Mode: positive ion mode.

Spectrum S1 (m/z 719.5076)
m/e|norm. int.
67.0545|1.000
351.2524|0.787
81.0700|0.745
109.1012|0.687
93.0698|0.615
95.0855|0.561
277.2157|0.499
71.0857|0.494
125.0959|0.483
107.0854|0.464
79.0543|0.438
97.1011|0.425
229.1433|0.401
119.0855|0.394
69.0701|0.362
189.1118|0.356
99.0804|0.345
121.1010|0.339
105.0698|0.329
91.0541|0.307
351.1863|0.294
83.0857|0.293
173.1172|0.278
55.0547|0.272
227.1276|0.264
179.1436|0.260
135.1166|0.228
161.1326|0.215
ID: Ion formula probably C42H71O9+. This ion alone may not settle the call. Elutes at 6.0 min.
Fragment ions: 351.2524 C21H35O4+; 277.2157 C18H29O2+; 229.1433 C12H21O4+; 227.1276 C12H19O4+; 189.1118 C9H17O4+; 179.1436 C12H19O+; 173.1172 C9H17O3+; 161.1326 C12H17+; 135.1166 C10H15+; 125.0959 C8H13O+; 121.1010 C9H13+; 119.0855 C9H11+; 109.1012 C8H13+; 107.0854 C8H11+; 105.0698 C8H9+; 99.0804 C6H11O+; 97.1011 C7H13+; 95.0855 C7H11+; 93.0698 C7H9+; 91.0541 C7H7+; 83.0857 C6H11+; 81.0700 C6H9+; 79.0543 C6H7+; 71.0857 C5H11+; 69.0701 C5H9+; 67.0545 C5H7+; 55.0547 C4H7+

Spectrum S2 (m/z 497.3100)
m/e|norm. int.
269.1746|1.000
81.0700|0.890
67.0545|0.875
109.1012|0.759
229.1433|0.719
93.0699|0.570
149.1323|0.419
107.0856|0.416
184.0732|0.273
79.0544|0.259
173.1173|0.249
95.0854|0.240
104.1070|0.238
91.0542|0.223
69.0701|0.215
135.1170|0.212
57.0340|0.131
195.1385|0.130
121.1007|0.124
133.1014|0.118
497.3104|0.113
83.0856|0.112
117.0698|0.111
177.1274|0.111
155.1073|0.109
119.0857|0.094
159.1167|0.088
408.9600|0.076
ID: Ion formula probably C27H45O8+. Elutes at 6.0 min.
Fragment ions: 497.3104 precursor; 269.1746 C15H25O4+; 229.1433 C12H21O4+; 195.1385 C12H19O2+; 184.0732 C9H12O4+•; 177.1274 C12H17O+; 173.1173 C9H17O3+; 159.1167 C12H15+; 155.1073 C9H15O2+; 149.1323 C11H17+; 135.1170 C10H15+; 133.1014 C10H13+; 121.1007 C9H13+; 119.0857 C9H11+; 117.0698 C9H9+; 109.1012 C8H13+; 107.0856 C8H11+; 95.0854 C7H11+; 93.0699 C7H9+; 91.0542 C7H7+; 83.0856 C6H11+; 81.0700 C6H9+; 79.0544 C6H7+; 69.0701 C5H9+; 67.0545 C5H7+; 57.0340 C3H5O+

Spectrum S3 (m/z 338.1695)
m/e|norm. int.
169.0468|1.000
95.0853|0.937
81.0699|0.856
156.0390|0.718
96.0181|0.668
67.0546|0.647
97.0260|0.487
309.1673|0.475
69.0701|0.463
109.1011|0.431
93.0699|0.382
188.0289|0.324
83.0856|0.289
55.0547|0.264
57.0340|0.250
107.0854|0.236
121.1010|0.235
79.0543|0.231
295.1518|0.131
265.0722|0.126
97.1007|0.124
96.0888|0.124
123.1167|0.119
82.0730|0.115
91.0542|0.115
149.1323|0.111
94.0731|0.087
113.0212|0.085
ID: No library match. Formula: undetermined. Fragments with one fitting formula: 149.1323 C11H17+, 123.1167 C9H15+, 121.1010 C9H13+, 109.1011 C8H13+, 107.0854 C8H11+, 97.1007 C7H13+, 95.0853 C7H11+, 93.0699 C7H9+, 91.0542 C7H7+, 83.0856 C6H11+, 81.0699 C6H9+, 79.0543 C6H7+, 69.0701 C5H9+, 67.0546 C5H7+, 57.0340 C3H5O+, 55.0547 C4H7+. Elutes at 6.0 min.

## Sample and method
Species: Mus musculus
Mass spectrometer: Q Exactive
Study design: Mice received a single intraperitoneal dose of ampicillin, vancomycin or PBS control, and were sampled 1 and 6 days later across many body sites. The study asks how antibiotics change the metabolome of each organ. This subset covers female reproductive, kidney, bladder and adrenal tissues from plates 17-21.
Sex: female
Material: ovary
Extract: methanol-water (1:1)
Method: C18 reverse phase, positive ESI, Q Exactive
Project: ABX 3D Mouse Plates 17-21
Keywords: Antibiotics, mouse models
Accession: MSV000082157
